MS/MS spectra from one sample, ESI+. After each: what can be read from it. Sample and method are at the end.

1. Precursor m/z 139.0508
93.045 | 100 = C5H5N2+
137.046 | 69
121.040 | 59 = C6H5N2O+
119.036 | 49
110.036 | 38
95.061 | 13 = C5H7N2+
139.051 | 12
94.043 | 10
120.037 | 8
92.025 | 7
66.035 | 6 = C4H4N+
82.041 | 5
111.039 | 5
120.021 | 4
97.040 | 4
122.043 | 3
93.009 | 2
Annotation?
[M+H]+ of C6H6N2O2, probably Urocanic acid, O=C(O)C=Cc1cnc[nH]1. (p = 0.83). tR 0.3 min.
Chance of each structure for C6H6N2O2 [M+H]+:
  Urocanic acid, O=C(O)C=Cc1cnc[nH]1 (0.83)
  2-(1H-pyrimidin-6-ylidene)acetic acid, O=C(O)C=C1C=CN=CN1 (0.06)
  not listed (0.11)

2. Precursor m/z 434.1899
434.190 | 100 = precursor
169.098 | 46 = C8H13N2O2+
201.069 | 37
127.088 | 21 = C6H11N2O+
323.156 | 17
392.180 | 17 = C15H30N5O3S2+
257.198 | 13 = C12H25N4O2+
306.130 | 11
240.172 | 11 = C12H22N3O2+
416.180 | 10 = C17H30N5O3S2+
272.142 | 9
159.060 | 8 = C6H11N2OS+
374.170 | 8 = C15H28N5O2S2+
289.168 | 6
235.058 | 6
151.087 | 6 = C8H11N2O+
417.169 | 6
183.115 | 6 = C9H15N2O2+
266.101 | 5
112.112 | 5 = C7H14N+
112.039 | 5 = C5H6NO2+
218.095 | 5
347.158 | 4
129.104 | 4 = C6H13N2O+
239.189 | 4 = C12H23N4O+
375.153 | 4 = C15H27N4O3S2+
137.046 | 4
246.126 | 4 = C10H20N3O2S+
Identity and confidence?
Likely formula C17H31N5O4S2 ([M+H]+, ion C17H32N5O4S2+). A better scan would help confirm this. (p = 0.81). tR 0.5 min.

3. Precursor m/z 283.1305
153.041 | 100
120.081 | 71 = C8H10N+
136.076 | 61 = C8H10NO+
165.056 | 35 = C9H9O3+
136.015 | 20
74.061 | 15 = C3H8NO+
103.054 | 11 = C8H7+
119.051 | 11 = C8H7O+
110.071 | 10
129.102 | 10 = C6H13N2O+
182.081 | 10 = C9H12NO3+
84.081 | 9 = C5H10N+
123.045 | 9 = C7H7O2+
147.046 | 8 = C9H7O2+
110.034 | 7
86.097 | 7 = C5H12N+
162.055 | 6 = C9H8NO2+
137.081 | 6
154.031 | 6
174.094 | 5 = C11H12NO+
130.089 | 5
121.085 | 5
91.055 | 5 = C7H7+
162.096 | 5
166.059 | 4
135.068 | 4
112.086 | 4
148.077 | 4
What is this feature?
Tentatively Thr-Tyr, CC(O)C(N)C(=O)NC(Cc1ccc(O)cc1)C(=O)O or a related isomer (C13H18N2O5, [M+H]+). (p = 0.51). tR 0.6 min.
Chance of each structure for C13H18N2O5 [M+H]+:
  Thr-Tyr, CC(O)C(N)C(=O)NC(Cc1ccc(O)cc1)C(=O)O (0.41)
  not listed (0.59)

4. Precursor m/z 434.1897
434.189 | 100 = precursor
169.098 | 57 = C8H13N2O2+
201.069 | 36
323.158 | 20
127.087 | 19 = C6H11N2O+
392.179 | 18 = C15H30N5O3S2+
416.179 | 13 = C17H30N5O3S2+
306.130 | 11
257.198 | 10 = C12H25N4O2+
240.172 | 9 = C12H22N3O2+
272.144 | 9 = C12H22N3O2S+
289.169 | 8
235.057 | 8
159.060 | 8 = C6H11N2OS+
374.168 | 7 = C15H28N5O2S2+
170.100 | 6
183.113 | 6 = C9H15N2O2+
112.040 | 5 = C5H6NO2+
304.115 | 5
417.166 | 5 = C17H29N4O4S2+
347.158 | 5
375.158 | 5
266.099 | 4
267.182 | 4 = C13H23N4O2+
129.139 | 4 = C7H17N2+
112.113 | 4 = C7H14N+
202.072 | 4
218.095 | 4
Identity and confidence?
Likely formula C17H31N5O4S2 ([M+H]+, ion C17H32N5O4S2+). (p = 0.85). tR 0.6 min.

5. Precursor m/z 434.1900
434.190 | 100 = precursor
169.098 | 55 = C8H13N2O2+
201.070 | 38
127.087 | 24 = C6H11N2O+
323.157 | 21
392.179 | 18 = C15H30N5O3S2+
416.179 | 11 = C17H30N5O3S2+
257.198 | 11 = C12H25N4O2+
306.131 | 10
240.171 | 10 = C12H22N3O2+
159.059 | 9 = C6H11N2OS+
272.143 | 9
374.169 | 8 = C15H28N5O2S2+
235.057 | 7
289.171 | 7 = C12H25N4O2S+
183.113 | 7 = C9H15N2O2+
267.183 | 6
170.101 | 6
202.074 | 5
417.168 | 5 = C17H29N4O4S2+
112.040 | 5 = C5H6NO2+
347.157 | 5
72.082 | 5 = C4H10N+
393.180 | 4
218.096 | 4
198.160 | 4 = C10H20N3O+
129.139 | 4 = C7H17N2+
304.114 | 4
What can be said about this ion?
Likely formula C17H31N5O4S2 ([M+H]+, ion C17H32N5O4S2+). (p = 0.85). tR 0.6 min.

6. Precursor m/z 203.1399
86.097 | 100 = C5H12N+
132.103 | 25 = C6H14NO2+
84.082 | 11 = C5H10N+
120.083 | 9 = C8H10N+
69.071 | 8 = C5H9+
70.066 | 6 = C4H8N+
91.056 | 5 = C7H7+
103.055 | 5 = C8H7+
158.117 | 5 = C8H16NO2+
82.064 | 4 = C5H8N+
130.065 | 4
What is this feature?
Ion formula probably C9H19N2O3+. A better scan would help confirm this. (p = 0.81). tR 0.7 min.
Chance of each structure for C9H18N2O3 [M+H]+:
  Ala-Ile, CCC(C)C(NC(=O)C(C)N)C(=O)O (0.09)
  Ala-Leu, CC(C)CC(NC(=O)C(C)N)C(=O)O (0.05)
  not listed (0.86)

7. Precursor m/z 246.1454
141.103 | 100 = C7H13N2O+
110.024 | 71 = C5H4NO2+
113.108 | 52 = C6H13N2+
166.087 | 50 = C9H12NO2+
84.082 | 27 = C5H10N+
86.098 | 21 = C5H12N+
98.024 | 20 = C4H4NO2+
72.081 | 16 = C4H10N+
212.095 | 15
124.041 | 15 = C6H6NO2+
129.104 | 13 = C6H13N2O+
87.056 | 13 = C3H7N2O+
110.074 | 12
187.111 | 12
127.051 | 11 = C5H7N2O2+
155.121 | 10
120.082 | 10 = C8H10N+
130.087 | 8 = C6H12NO2+
133.031 | 8
200.133 | 7
85.041 | 7 = C3H5N2O+
184.043 | 7
70.066 | 7 = C4H8N+
109.065 | 6 = C7H9O+
111.025 | 6
138.091 | 6 = C8H12NO+
110.096 | 6 = C7H12N+
69.072 | 5 = C5H9+
Annotation?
Tentatively Asn-Leu, CC(C)CC(NC(=O)C(N)CC(N)=O)C(=O)O or a related isomer (C10H19N3O4, [M+H]+). Class: Carboxylic acids and derivatives. (p = 0.62). tR 0.7 min.
Chance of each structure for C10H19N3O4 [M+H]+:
  Asn-Leu, CC(C)CC(NC(=O)C(N)CC(N)=O)C(=O)O (0.62)
  Asparaginyl-Isoleucine, CCC(C)C(NC(=O)C(N)CC(N)=O)C(=O)O (0.04)
  not listed (0.34)

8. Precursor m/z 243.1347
127.051 | 100 = C5H7N2O2+
141.103 | 62 = C7H13N2O+
110.024 | 39 = C5H4NO2+
166.087 | 29 = C9H12NO2+
113.107 | 21 = C6H13N2+
86.097 | 18 = C5H12N+
83.061 | 17 = C4H7N2+
110.070 | 11
128.056 | 11
84.082 | 11 = C5H10N+
84.046 | 10 = C4H6NO+
132.103 | 10 = C6H14NO2+
147.114 | 8 = C6H15N2O2+
119.084 | 7 = C4H11N2O2+
109.039 | 6 = C5H5N2O+
138.092 | 6 = C8H12NO+
98.024 | 6 = C4H4NO2+
187.107 | 6 = C8H15N2O3+
69.070 | 6 = C5H9+
130.086 | 5 = C6H12NO2+
103.055 | 5 = C8H7+
196.144 | 5
114.066 | 5
109.065 | 4 = C7H9O+
182.045 | 4
124.042 | 4
87.102 | 4
95.061 | 4
What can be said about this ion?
Ion formula probably C11H19N2O4+. (p = 0.66). tR 0.7 min.

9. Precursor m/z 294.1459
120.082 | 100 = C8H10N+
166.087 | 42 = C9H12NO2+
84.045 | 20 = C4H6NO+
83.063 | 15
121.085 | 14
276.135 | 14 = C14H18N3O3+
129.103 | 12 = C6H13N2O+
231.119 | 12
110.071 | 11 = C5H8N3+
136.077 | 11 = C8H10NO+
123.079 | 10
155.118 | 8 = C8H15N2O+
195.096 | 7
97.028 | 6 = C5H5O2+
156.100 | 6
86.097 | 6 = C5H12N+
121.027 | 6
186.092 | 6 = C12H12NO+
230.130 | 6 = C13H16N3O+
159.116 | 6 = C12H15+
84.080 | 5 = C5H10N+
233.110 | 5
149.069 | 5
Best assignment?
[M+H]+ of C14H19N3O4; probably Gln-Phe, NC(=O)CCC(N)C(=O)NC(Cc1ccccc1)C(=O)O or a near isomer. (p = 0.72). tR 1.3 min.
Chance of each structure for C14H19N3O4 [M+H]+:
  Gln-Phe, NC(=O)CCC(N)C(=O)NC(Cc1ccccc1)C(=O)O (0.72)
  not listed (0.28)

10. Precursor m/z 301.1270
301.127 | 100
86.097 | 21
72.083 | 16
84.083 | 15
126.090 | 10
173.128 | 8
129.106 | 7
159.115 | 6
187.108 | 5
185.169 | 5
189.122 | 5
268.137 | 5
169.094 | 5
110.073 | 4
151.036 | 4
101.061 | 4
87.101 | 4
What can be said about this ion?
Fragments with one fitting formula: 86.097 C5H12N+, 84.083 C5H10N+, 72.083 C4H10N+. No confident formula. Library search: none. tR 1.3 min.

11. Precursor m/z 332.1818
173.092 | 100 = C7H13N2O3+
102.055 | 99 = C4H8NO2+
155.083 | 62 = C7H11N2O2+
132.103 | 54 = C6H14NO2+
86.098 | 49 = C5H12N+
130.086 | 47 = C6H12NO2+
84.046 | 30 = C4H6NO+
243.134 | 17 = C11H19N2O4+
197.130 | 17 = C10H17N2O2+
203.140 | 16 = C9H19N2O3+
175.107 | 14 = C7H15N2O3+
128.074 | 11
183.078 | 11 = C8H11N2O3+
129.105 | 10
112.075 | 6 = C6H10NO+
157.097 | 5 = C7H13N2O2+
217.123 | 5
110.062 | 5 = C6H8NO+
133.107 | 5
103.060 | 5
131.090 | 5
185.164 | 5 = C10H21N2O+
138.057 | 4
74.061 | 4 = C3H8NO+
215.146 | 4
201.085 | 4
176.115 | 4
70.065 | 4
Best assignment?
Likely formula C14H25N3O6 ([M+H]+, ion C14H26N3O6+). (p = 0.84). tR 1.6 min.

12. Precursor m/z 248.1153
248.116 | 100 = precursor
230.105 | 95 = C11H12N5O+
215.080 | 65
217.098 | 44
202.073 | 39 = C9H8N5O+
218.105 | 20 = C10H12N5O+
214.072 | 13 = C10H8N5O+
216.083 | 13
231.106 | 11
203.076 | 7
189.098 | 7
129.106 | 7
148.084 | 5
185.069 | 5
84.081 | 5 = C5H10N+
109.066 | 5 = C7H9O+
170.060 | 5
96.071 | 5
146.073 | 5
84.044 | 5 = C4H6NO+
173.082 | 5 = C9H9N4+
130.067 | 5 = C9H8N+
117.071 | 4
Best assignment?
Likely formula C11H13N5O2 ([M+H]+, ion C11H14N5O2+). (p = 0.76). tR 1.8 min.
Chance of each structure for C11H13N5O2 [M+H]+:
  CC(CO)c1cn2c3nc[nH]c3c(=O)n(C)c2n1 (in silico) (0.17)
  not listed (0.83)

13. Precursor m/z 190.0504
162.055 | 100 = C9H8NO2+
144.044 | 59 = C9H6NO+
116.051 | 41 = C8H6N+
145.050 | 9
163.062 | 9
135.045 | 5 = C8H7O2+
117.055 | 5
Identity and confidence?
[M+H]+ of C10H7NO3, probably Kynurenic acid, O=C(O)c1cc(=O)c2ccccc2[nH]1. (p = 0.71). tR 2.1 min.
Chance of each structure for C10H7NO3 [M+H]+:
  Kynurenic acid, O=C(O)c1cc(=O)c2ccccc2[nH]1 (0.71)
  8-hydroxy-2-quinolinecarboxylic acid, O=C(O)c1ccc2cccc(O)c2n1 (0.05)
  not listed (0.24)

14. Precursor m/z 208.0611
162.056 | 100 = C9H8NO2+
144.045 | 35 = C9H6NO+
116.050 | 18 = C8H6N+
134.061 | 16 = C8H8NO+
163.059 | 7
148.040 | 3
145.048 | 3
Identity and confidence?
Ion formula C10H10NO4+; adduct and structure open. Class: Indoles and derivatives. A better scan would help confirm this. (p = 0.98). tR 2.2 min.

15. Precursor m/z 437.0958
230.043 | 100
162.056 | 18 = C9H8NO2+
208.061 | 15 = C10H10NO4+
231.047 | 10
282.029 | 7
264.018 | 6
246.009 | 3
163.059 | 2
248.057 | 2
What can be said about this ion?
Ion formula probably C20H18N2NaO8+. (p = 0.87). tR 2.2 min.

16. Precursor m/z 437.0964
230.043 | 100
162.055 | 23 = C9H8NO2+
208.061 | 13 = C10H10NO4+
231.046 | 11
282.030 | 8
264.019 | 7
246.009 | 6
163.060 | 4
159.077 | 3
Which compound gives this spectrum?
Ion formula probably C20H18N2NaO8+. (p = 0.87). tR 2.2 min.

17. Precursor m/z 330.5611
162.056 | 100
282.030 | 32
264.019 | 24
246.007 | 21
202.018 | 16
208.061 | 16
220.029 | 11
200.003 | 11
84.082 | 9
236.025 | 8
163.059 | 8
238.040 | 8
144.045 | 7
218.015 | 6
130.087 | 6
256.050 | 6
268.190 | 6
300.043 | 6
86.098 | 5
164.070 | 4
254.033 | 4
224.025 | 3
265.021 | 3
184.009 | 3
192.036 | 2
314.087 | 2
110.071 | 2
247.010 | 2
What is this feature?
Fragments with one fitting formula: 86.098 C5H12N+, 84.082 C5H10N+. No confident formula. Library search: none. tR 2.2 min.

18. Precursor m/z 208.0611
162.056 | 100 = C9H8NO2+
144.045 | 38 = C9H6NO+
116.050 | 19 = C8H6N+
134.061 | 17 = C8H8NO+
163.059 | 8
148.040 | 5 = C8H6NO2+
145.049 | 3
92.051 | 2
What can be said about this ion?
Ion formula C10H10NO4+; adduct and structure open. A better scan would help confirm this. (p = 0.95). tR 2.3 min.

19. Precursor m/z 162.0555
116.050 | 100 = C8H6N+
144.045 | 57 = C9H6NO+
89.039 | 39 = C7H5+
162.055 | 33 = precursor
134.060 | 24 = C8H8NO+
117.055 | 9
107.049 | 8 = C7H7O+
145.049 | 8
106.066 | 6 = C7H8N+
133.052 | 5
90.041 | 3
135.065 | 2
Which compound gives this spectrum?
Ion formula C9H8NO2+; adduct and structure open. A better scan would help confirm this. (p = 0.98). tR 2.3 min.

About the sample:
Sample origin: Mus musculus
Mass spectrometer: maXis
Preparation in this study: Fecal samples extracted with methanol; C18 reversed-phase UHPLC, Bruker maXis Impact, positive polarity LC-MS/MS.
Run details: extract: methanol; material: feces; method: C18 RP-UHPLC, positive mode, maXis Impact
Project: SEED Mouse Fecal
